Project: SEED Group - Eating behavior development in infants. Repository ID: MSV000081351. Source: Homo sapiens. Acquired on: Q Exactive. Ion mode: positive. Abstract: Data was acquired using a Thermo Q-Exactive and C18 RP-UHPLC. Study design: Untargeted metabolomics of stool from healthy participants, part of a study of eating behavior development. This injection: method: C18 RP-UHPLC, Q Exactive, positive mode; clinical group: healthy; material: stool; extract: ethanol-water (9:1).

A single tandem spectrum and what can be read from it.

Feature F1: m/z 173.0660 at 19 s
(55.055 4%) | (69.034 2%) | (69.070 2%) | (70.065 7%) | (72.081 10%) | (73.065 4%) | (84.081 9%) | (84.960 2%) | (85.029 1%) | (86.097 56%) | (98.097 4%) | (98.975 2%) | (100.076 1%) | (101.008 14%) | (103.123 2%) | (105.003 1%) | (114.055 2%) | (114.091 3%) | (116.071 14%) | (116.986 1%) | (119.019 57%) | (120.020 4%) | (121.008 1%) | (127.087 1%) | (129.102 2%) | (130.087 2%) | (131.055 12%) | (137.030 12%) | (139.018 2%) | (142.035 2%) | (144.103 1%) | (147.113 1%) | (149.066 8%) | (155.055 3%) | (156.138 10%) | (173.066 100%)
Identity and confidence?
Precursor loses C2H2O to 131.055. Formula: undetermined. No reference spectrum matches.
